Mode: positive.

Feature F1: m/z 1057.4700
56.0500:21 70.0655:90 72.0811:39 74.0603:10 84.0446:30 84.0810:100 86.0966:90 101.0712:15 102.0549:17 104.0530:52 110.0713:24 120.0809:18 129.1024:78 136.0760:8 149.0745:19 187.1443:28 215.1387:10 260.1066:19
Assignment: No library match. Formula: undetermined. Fragments with one fitting formula: 136.0760 C8H10NO+, 129.1024 C6H13N2O+, 120.0809 C8H10N+, 110.0713 C5H8N3+, 102.0549 C4H8NO2+, 101.0712 C4H9N2O+, 86.0966 C5H12N+, 84.0810 C5H10N+, 84.0446 C4H6NO+, 74.0603 C3H8NO+, 72.0811 C4H10N+, 70.0655 C4H8N+, 56.0500 C3H6N+. tR 3.9 min.

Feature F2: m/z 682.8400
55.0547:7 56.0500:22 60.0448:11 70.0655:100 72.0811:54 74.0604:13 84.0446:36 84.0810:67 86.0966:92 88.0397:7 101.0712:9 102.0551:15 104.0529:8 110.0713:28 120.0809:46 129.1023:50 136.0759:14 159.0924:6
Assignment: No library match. Formula: undetermined. Fragments with one fitting formula: 159.0924 C10H11N2+, 136.0759 C8H10NO+, 129.1023 C6H13N2O+, 120.0809 C8H10N+, 110.0713 C5H8N3+, 102.0551 C4H8NO2+, 101.0712 C4H9N2O+, 88.0397 C3H6NO2+, 86.0966 C5H12N+, 84.0810 C5H10N+, 84.0446 C4H6NO+, 74.0604 C3H8NO+, 72.0811 C4H10N+, 70.0655 C4H8N+, 60.0448 C2H6NO+, 56.0500 C3H6N+, 55.0547 C4H7+. tR 4.1 min.

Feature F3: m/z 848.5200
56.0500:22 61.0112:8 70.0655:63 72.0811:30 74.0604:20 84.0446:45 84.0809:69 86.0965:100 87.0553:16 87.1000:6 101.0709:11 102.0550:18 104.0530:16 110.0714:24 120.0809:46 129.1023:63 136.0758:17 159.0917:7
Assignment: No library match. Formula: undetermined. Fragments with one fitting formula: 159.0917 C10H11N2+, 136.0758 C8H10NO+, 129.1023 C6H13N2O+, 120.0809 C8H10N+, 110.0714 C5H8N3+, 102.0550 C4H8NO2+, 101.0709 C4H9N2O+, 87.0553 C3H7N2O+, 86.0965 C5H12N+, 84.0809 C5H10N+, 84.0446 C4H6NO+, 74.0604 C3H8NO+, 72.0811 C4H10N+, 70.0655 C4H8N+, 56.0500 C3H6N+. tR 4.1 min.

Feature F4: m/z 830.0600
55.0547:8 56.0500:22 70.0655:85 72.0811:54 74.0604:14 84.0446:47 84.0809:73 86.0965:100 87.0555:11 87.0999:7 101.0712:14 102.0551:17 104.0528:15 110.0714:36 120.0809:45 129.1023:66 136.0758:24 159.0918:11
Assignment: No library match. Formula: undetermined. Fragments with one fitting formula: 159.0918 C10H11N2+, 136.0758 C8H10NO+, 129.1023 C6H13N2O+, 120.0809 C8H10N+, 110.0714 C5H8N3+, 102.0551 C4H8NO2+, 101.0712 C4H9N2O+, 87.0555 C3H7N2O+, 86.0965 C5H12N+, 84.0809 C5H10N+, 84.0446 C4H6NO+, 74.0604 C3H8NO+, 72.0811 C4H10N+, 70.0655 C4H8N+, 56.0500 C3H6N+, 55.0547 C4H7+. tR 4.2 min.

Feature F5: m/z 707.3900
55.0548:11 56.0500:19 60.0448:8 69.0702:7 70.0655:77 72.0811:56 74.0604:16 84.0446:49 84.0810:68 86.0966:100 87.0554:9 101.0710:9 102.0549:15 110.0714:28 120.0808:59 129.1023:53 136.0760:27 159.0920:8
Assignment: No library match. Ranked ion formulas (unconfirmed): C40H55N2O9+ 0.10. Fragments with one fitting formula: 159.0920 C10H11N2+, 136.0760 C8H10NO+, 129.1023 C6H13N2O+, 120.0808 C8H10N+, 110.0714 C5H8N3+, 102.0549 C4H8NO2+, 101.0710 C4H9N2O+, 87.0554 C3H7N2O+, 86.0966 C5H12N+, 84.0810 C5H10N+, 84.0446 C4H6NO+, 74.0604 C3H8NO+, 72.0811 C4H10N+, 70.0655 C4H8N+, 69.0702 C5H9+, 60.0448 C2H6NO+, 56.0500 C3H6N+, 55.0548 C4H7+. tR 4.2 min.

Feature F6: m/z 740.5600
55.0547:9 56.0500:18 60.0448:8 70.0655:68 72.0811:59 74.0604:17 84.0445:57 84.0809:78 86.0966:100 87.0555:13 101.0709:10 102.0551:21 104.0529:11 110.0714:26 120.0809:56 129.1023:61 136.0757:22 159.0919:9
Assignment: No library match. Ranked ion formulas (unconfirmed): C41H78N3O6S+ 0.35. Fragments with one fitting formula: 159.0919 C10H11N2+, 136.0757 C8H10NO+, 129.1023 C6H13N2O+, 120.0809 C8H10N+, 110.0714 C5H8N3+, 102.0551 C4H8NO2+, 101.0709 C4H9N2O+, 87.0555 C3H7N2O+, 86.0966 C5H12N+, 84.0809 C5H10N+, 84.0445 C4H6NO+, 74.0604 C3H8NO+, 72.0811 C4H10N+, 70.0655 C4H8N+, 60.0448 C2H6NO+, 56.0500 C3H6N+, 55.0547 C4H7+. tR 4.2 min.

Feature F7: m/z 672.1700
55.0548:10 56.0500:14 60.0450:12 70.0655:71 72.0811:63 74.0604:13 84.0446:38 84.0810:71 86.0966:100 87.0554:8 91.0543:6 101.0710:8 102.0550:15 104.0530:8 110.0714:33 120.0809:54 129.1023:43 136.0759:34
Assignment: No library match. Formula: undetermined. Fragments with one fitting formula: 136.0759 C8H10NO+, 129.1023 C6H13N2O+, 120.0809 C8H10N+, 110.0714 C5H8N3+, 102.0550 C4H8NO2+, 101.0710 C4H9N2O+, 91.0543 C7H7+, 87.0554 C3H7N2O+, 86.0966 C5H12N+, 84.0810 C5H10N+, 84.0446 C4H6NO+, 74.0604 C3H8NO+, 72.0811 C4H10N+, 70.0655 C4H8N+, 60.0450 C2H6NO+, 56.0500 C3H6N+, 55.0548 C4H7+. tR 4.3 min.

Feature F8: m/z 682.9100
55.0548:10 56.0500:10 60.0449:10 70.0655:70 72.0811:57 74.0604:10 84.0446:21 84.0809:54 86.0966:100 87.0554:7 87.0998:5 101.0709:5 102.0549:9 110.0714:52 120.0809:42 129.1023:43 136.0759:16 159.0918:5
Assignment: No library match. Formula: undetermined. Fragments with one fitting formula: 136.0759 C8H10NO+, 129.1023 C6H13N2O+, 120.0809 C8H10N+, 110.0714 C5H8N3+, 102.0549 C4H8NO2+, 87.0554 C3H7N2O+, 86.0966 C5H12N+, 84.0809 C5H10N+, 84.0446 C4H6NO+, 74.0604 C3H8NO+, 72.0811 C4H10N+, 70.0655 C4H8N+, 60.0449 C2H6NO+, 56.0500 C3H6N+, 55.0548 C4H7+. tR 4.3 min.

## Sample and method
Organism or sample type: Mus musculus
Instrument: Q Exactive
Study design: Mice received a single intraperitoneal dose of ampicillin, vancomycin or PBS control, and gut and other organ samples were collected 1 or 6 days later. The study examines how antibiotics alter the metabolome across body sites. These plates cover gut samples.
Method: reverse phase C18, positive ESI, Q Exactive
Material: jejunum
Extract: methanol-water (1:1)
Title: ABX 3D Mouse Plates 1-16
Keywords: 3DMouse
